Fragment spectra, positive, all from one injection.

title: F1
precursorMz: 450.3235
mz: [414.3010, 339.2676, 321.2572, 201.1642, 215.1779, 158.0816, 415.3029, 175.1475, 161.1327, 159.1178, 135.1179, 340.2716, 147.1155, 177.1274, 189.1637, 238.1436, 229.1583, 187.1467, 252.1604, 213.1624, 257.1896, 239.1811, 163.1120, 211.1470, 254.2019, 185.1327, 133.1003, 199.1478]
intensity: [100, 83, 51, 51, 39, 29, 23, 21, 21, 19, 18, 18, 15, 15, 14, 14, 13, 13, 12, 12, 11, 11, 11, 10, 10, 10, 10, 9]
label: ["C26H40NO3+", "C24H35O+", "C24H33+", "C15H21+", null, "C7H12NO3+", null, "C13H19+", "C12H17+", "C12H15+", null, null, null, "C12H17O+", "C14H21+", "C13H20NO3+", "C16H21O+", null, null, null, "C18H25O+", null, "C11H15O+", null, null, "C14H17+", "C10H13+", "C15H19+"]
-> [M+H]+ of C26H43NO5, probably Glycoursodeoxycholic acid, CC(CCC(=O)NCC(=O)O)C1CCC2C3C(O)CC4CC(O)CCC4(C)C3CCC12C. Likely class: Steroids and steroid derivatives. Elutes at 5.0 min.
Possible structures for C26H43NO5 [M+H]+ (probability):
Glycoursodeoxycholic acid, CC(CCC(=O)NCC(=O)O)C1CCC2C3C(O)CC4CC(O)CCC4(C)C3CCC12C 0.84
glycodeoxycholic acid, CC(CCC(=O)NCC(=O)O)C1CCC2C3CCC4CC(O)CCC4(C)C3CC(O)C12C 0.03
something else 0.13

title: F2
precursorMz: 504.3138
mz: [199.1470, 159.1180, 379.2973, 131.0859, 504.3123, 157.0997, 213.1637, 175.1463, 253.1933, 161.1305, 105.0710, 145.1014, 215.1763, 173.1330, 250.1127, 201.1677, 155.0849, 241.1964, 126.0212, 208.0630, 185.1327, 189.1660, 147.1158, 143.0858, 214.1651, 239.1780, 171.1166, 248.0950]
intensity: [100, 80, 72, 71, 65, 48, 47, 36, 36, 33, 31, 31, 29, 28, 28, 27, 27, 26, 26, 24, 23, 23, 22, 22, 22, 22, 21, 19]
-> Composition C29H46NO4S+; not identified further. This ion alone may not settle the call. Elutes at 5.1 min.

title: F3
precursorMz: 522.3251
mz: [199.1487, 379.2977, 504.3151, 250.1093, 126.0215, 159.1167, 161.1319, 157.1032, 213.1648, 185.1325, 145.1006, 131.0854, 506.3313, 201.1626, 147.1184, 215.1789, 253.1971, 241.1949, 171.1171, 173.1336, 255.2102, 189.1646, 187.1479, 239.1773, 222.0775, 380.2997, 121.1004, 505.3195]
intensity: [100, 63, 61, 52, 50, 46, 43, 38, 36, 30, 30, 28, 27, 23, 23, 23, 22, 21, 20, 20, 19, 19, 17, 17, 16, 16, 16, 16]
label: ["C15H19+", null, "C29H46NO4S+", null, "C2H8NO3S+", "C12H15+", "C12H17+", null, null, "C14H17+", "C11H13+", "C10H11+", null, null, null, "C16H23+", null, "C18H25+", "C13H15+", null, "C19H27+", "C14H21+", "C14H19+", null, null, null, "C9H13+", null]
-> C29H48NO5S+; most likely C29H51NO7S as [M+H-2H2O]+. No structure assigned. Likely class: Steroids and steroid derivatives. Elutes at 5.1 min.

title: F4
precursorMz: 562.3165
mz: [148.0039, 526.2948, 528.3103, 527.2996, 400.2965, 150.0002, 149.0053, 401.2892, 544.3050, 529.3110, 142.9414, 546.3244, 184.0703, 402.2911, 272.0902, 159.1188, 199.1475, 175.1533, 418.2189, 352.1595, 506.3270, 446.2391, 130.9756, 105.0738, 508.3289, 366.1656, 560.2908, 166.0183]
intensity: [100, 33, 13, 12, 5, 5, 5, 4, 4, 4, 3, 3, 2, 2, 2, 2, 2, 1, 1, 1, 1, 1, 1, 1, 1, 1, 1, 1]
label: ["C2H7NNaO3S+", null, null, null, null, null, null, "C22H41O6+", "C29H47NNaO5S+", null, null, null, null, null, null, null, null, null, null, null, null, null, null, null, null, null, null, null]
-> Tentative composition C29H49NNaO6S+. Likely class: Steroids and steroid derivatives. Elutes at 5.1 min.
Possible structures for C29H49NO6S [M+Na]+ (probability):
CCC1C(=O)C2C3CCC(C(C)CC(C)C(=O)NCCS(=O)(=O)O)C3(C)CCC2C2(C)CCC(O)CC12 0.07
CC(C=CCC(C)C1CCC2C3C(O)CC4CC(O)CCC4(C)C3CCC12C)C(=O)NCCS(=O)(=O)O (in silico) 0.06
something else 0.87

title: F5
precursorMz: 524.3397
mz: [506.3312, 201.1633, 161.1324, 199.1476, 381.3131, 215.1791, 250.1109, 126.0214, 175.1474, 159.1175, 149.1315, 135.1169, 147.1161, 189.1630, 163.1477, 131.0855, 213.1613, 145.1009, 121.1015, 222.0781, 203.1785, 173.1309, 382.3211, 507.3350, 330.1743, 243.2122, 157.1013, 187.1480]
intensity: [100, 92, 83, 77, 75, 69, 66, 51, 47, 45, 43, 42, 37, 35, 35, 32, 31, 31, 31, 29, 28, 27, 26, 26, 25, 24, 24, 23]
label: ["C29H48NO4S+", "C15H21+", "C12H17+", "C15H19+", null, "C16H23+", "C10H20NO4S+", "C2H8NO3S+", "C13H19+", "C12H15+", "C11H17+", "C10H15+", "C11H15+", "C14H21+", "C12H19+", "C10H11+", null, "C11H13+", "C9H13+", null, "C15H23+", null, null, null, "C16H28NO4S+", null, "C12H13+", "C14H19+"]
-> [M+H-H2O]+ of C29H51NO6S; a weak lead is 3alpha,7alpha-dihydroxy-5beta-cholestan-26-oyl taurine, CC(CCCC(C)C1CCC2C3C(O)CC4CC(O)CCC4(C)C3CCC12C)C(=O)NCCS(=O)(=O)O or something close to it. Likely class: Steroids and steroid derivatives. Elutes at 5.2 min.
Possible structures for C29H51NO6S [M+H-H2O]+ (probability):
3alpha,7alpha-dihydroxy-5beta-cholestan-26-oyl taurine, CC(CCCC(C)C1CCC2C3C(O)CC4CC(O)CCC4(C)C3CCC12C)C(=O)NCCS(=O)(=O)O 0.41
something else 0.59

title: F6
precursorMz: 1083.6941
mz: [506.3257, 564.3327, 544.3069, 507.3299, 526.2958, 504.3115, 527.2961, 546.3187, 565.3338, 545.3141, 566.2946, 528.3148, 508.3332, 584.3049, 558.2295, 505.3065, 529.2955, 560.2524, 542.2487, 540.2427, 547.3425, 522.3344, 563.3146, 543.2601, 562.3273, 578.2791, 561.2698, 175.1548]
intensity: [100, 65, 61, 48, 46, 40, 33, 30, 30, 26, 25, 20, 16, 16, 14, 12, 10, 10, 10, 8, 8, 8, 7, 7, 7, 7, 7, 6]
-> Composition C58H103N2O12S2+; not identified further. A better scan would help confirm this. Much of the strong signal is not assigned to this ion. Elutes at 5.2 min.

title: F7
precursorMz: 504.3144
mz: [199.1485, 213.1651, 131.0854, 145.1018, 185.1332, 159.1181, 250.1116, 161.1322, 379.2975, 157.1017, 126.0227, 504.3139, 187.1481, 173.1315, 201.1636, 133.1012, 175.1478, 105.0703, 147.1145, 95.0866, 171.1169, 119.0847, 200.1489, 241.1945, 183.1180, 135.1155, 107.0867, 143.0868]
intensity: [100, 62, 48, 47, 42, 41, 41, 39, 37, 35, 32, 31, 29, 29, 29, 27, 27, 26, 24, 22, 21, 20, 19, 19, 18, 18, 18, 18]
label: ["C15H19+", null, "C10H11+", "C11H13+", "C14H17+", null, "C10H20NO4S+", "C12H17+", null, "C12H13+", "C2H8NO3S+", "precursor", "C14H19+", "C13H17+", "C15H21+", "C10H13+", "C13H19+", "C8H9+", null, null, "C13H15+", "C9H11+", null, "C18H25+", null, null, null, null]
-> Tentative composition C29H46NO4S+. Elutes at 5.2 min.

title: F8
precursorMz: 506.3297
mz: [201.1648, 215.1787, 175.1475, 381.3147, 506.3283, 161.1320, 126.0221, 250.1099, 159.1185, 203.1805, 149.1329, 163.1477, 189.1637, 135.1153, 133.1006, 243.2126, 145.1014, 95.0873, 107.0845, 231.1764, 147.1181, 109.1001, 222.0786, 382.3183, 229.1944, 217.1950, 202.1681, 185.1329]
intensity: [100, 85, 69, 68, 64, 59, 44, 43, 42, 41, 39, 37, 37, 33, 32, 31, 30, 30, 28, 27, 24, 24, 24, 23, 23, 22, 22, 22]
label: [null, "C16H23+", "C13H19+", "C27H41O+", "precursor", "C12H17+", "C2H8NO3S+", "C10H20NO4S+", null, null, "C11H17+", "C12H19+", "C14H21+", null, "C10H13+", null, "C11H13+", null, null, null, null, null, "C8H16NO4S+", null, "C17H25+", "C16H25+", null, "C14H17+"]
-> C29H48NO4S+; most likely C29H51NO6S as [M+H-2H2O]+. No structure assigned. Likely class: Steroids and steroid derivatives. Elutes at 5.3 min.
Possible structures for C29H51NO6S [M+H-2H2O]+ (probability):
3alpha,7alpha-dihydroxy-5beta-cholestan-26-oyl taurine, CC(CCCC(C)C1CCC2C3C(O)CC4CC(O)CCC4(C)C3CCC12C)C(=O)NCCS(=O)(=O)O 0.48
something else 0.52

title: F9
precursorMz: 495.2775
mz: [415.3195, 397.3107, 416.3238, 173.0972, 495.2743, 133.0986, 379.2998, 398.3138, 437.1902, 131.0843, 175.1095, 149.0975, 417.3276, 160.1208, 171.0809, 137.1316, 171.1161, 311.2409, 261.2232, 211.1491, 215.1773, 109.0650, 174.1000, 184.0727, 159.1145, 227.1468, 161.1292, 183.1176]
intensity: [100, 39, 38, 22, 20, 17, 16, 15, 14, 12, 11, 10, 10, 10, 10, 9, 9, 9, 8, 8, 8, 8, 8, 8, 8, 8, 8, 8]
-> Tentative composition C27H43O6S+. Elutes at 5.3 min.

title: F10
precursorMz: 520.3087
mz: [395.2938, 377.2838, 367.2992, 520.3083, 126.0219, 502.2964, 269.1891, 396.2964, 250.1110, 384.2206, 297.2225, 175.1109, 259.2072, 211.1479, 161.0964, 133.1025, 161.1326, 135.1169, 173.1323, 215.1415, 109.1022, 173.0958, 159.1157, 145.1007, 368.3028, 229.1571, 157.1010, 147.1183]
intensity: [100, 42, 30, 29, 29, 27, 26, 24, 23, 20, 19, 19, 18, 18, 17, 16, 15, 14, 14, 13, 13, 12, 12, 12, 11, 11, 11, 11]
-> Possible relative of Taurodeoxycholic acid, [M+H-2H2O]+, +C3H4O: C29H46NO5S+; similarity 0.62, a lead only. Low-mass fragments fit 173.1323 C13H17+, 161.1326 C12H17+, 157.1010 C12H13+, 145.1007 C11H13+, 135.1169 C10H15+. Elutes at 5.5 min.

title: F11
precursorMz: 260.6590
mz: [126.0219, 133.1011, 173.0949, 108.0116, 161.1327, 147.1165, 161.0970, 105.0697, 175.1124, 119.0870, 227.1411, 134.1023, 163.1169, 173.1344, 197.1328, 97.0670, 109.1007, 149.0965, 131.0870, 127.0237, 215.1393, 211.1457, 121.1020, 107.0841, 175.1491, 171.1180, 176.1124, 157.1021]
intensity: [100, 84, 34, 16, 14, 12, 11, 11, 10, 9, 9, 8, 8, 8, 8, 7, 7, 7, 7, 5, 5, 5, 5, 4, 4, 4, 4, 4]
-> Not annotated. Elutes at 5.5 min.

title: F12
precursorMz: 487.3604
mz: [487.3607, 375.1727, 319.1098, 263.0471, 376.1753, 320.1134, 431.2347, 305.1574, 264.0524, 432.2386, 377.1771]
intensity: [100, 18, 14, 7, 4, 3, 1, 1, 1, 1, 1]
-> Tentative composition C25H52NaO7+. This ion alone may not settle the call. Elutes at 6.8 min.

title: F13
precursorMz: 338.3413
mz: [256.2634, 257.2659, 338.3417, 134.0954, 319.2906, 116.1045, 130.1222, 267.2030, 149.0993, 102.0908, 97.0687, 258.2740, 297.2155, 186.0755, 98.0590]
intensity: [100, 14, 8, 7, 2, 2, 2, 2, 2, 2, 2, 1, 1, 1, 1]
label: ["C16H34NO+", null, "precursor", null, null, null, null, null, null, null, null, null, null, null, null]
-> Tentative composition C22H44NO+. A better scan would help confirm this. Elutes at 8.1 min.

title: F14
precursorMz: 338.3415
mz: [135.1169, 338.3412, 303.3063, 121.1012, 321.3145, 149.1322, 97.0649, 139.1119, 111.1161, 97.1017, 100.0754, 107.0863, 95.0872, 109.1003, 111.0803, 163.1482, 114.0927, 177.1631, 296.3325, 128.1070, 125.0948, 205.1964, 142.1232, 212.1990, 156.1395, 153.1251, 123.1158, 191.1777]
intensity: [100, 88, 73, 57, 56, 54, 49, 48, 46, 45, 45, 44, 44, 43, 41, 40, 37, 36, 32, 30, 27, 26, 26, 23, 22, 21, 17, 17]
label: ["C10H15+", "precursor", null, "C9H13+", "C22H41O+", "C11H17+", "C6H9O+", "C9H15O+", "C8H15+", "C7H13+", "C5H10NO+", "C8H11+", null, "C8H13+", "C7H11O+", "C12H19+", null, "C13H21+", null, "C7H14NO+", null, null, "C8H16NO+", null, null, null, null, null]
-> A weak lead: FA 22:1 amide, C22H43NO, [M+H]+. Elutes at 8.2 min.

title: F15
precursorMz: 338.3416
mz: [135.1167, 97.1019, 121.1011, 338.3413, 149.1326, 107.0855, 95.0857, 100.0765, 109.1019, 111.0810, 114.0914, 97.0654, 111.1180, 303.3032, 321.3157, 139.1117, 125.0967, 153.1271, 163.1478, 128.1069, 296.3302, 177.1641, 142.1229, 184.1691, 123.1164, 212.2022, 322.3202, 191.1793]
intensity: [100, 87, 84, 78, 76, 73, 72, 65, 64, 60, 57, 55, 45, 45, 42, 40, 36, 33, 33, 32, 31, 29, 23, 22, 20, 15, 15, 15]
label: ["C10H15+", "C7H13+", "C9H13+", "precursor", "C11H17+", "C8H11+", "C7H11+", "C5H10NO+", "C8H13+", "C7H11O+", "C6H12NO+", "C6H9O+", null, null, "C22H41O+", "C9H15O+", "C8H13O+", "C10H17O+", "C12H19+", "C7H14NO+", "C20H42N+", "C13H21+", "C8H16NO+", "C11H22NO+", "C9H15+", null, null, null]
-> A weak lead: FA 22:1 amide, C22H43NO, [M+H]+. Elutes at 8.3 min.

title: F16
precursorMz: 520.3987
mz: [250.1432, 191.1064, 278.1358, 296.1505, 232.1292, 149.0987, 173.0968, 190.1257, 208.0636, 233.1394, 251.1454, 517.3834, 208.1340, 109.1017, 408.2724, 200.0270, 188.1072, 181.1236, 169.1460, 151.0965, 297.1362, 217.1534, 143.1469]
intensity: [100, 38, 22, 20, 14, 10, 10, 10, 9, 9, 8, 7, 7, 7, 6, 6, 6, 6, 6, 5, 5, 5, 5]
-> Low-mass fragments fit 151.0965 C6H15O4+, 109.1017 C8H13+. Elutes at 8.5 min.

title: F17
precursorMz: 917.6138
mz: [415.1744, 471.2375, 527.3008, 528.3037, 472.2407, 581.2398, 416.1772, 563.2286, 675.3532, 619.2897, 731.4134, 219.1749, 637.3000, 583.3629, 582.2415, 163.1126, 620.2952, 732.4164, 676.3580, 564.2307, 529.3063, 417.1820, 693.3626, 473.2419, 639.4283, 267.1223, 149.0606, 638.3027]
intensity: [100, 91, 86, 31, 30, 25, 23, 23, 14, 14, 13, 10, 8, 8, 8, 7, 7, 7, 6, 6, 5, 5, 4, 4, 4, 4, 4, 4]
label: ["C23H27O7+", "C27H35O7+", "C31H43O7+", null, null, "C32H37O10+", null, "C32H35O9+", "C40H51O9+", "C36H43O9+", "C44H59O9+", "C15H23O+", "C36H45O10+", "C35H51O7+", null, "C11H15O+", null, null, null, null, null, null, "C40H53O10+", null, null, null, null, null]
-> [M+H]+ of C56H84O10; best candidate, uncertain: CC(C)(C)c1cc(CCC(=O)OCC(CO)(COC(=O)CCc2cc(C(C)(C)C)c(O)c(C(C)(C)C)c2)COC(=O)CCc2cc(C(C)(C)C)c(O)c(C(C)(C)C)c2)cc(C(C)(C)C)c1O. A better scan would help confirm this. Elutes at 8.6 min.
Possible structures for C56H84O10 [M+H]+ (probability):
CC(C)(C)c1cc(CCC(=O)OCC(CO)(COC(=O)CCc2cc(C(C)(C)C)c(O)c(C(C)(C)C)c2)COC(=O)CCc2cc(C(C)(C)C)c(O)c(C(C)(C)C)c2)cc(C(C)(C)C)c1O 0.68
something else 0.32

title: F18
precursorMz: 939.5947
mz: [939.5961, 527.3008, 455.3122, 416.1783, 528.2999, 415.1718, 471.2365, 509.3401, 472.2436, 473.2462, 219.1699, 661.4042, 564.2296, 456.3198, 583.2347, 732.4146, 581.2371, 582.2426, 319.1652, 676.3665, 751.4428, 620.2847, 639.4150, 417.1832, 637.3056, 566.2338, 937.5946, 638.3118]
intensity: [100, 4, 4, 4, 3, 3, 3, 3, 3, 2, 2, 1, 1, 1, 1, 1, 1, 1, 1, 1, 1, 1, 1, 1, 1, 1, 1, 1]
label: [null, "C31H43O7+", "C27H44NaO4+", "C30H24O2+•", null, "C21H28NaO7+", null, null, "C25H37NaO7+•", null, null, null, null, "C27H45NaO4+•", null, null, null, "C30H39NaO10+•", null, null, "C44H63O10+", null, null, null, null, null, null, null]
-> [M+Na]+ of C56H84O10; best candidate, uncertain: CC(C)(C)c1cc(CCC(=O)OCC(CO)(COC(=O)CCc2cc(C(C)(C)C)c(O)c(C(C)(C)C)c2)COC(=O)CCc2cc(C(C)(C)C)c(O)c(C(C)(C)C)c2)cc(C(C)(C)C)c1O. This ion alone may not settle the call. Elutes at 8.6 min.

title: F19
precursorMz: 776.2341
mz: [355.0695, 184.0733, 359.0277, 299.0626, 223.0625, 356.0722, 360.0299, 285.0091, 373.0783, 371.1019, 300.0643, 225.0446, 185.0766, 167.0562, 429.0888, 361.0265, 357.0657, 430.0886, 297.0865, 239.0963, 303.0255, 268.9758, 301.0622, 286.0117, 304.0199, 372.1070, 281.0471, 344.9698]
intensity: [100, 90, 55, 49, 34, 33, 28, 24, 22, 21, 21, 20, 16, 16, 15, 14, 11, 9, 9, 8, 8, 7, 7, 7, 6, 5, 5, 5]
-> Reads as siloxane background ion. Elutes at 8.9 min.

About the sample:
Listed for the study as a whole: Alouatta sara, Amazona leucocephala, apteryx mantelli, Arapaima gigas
MS platform: maXis
Run details: method: Kinetex Polar C18, qTOF maXis, positive mode; extract: methanol, 6x diluted
Data set: FB-IIN-GNPS Bile acids animal extracts 88 pos
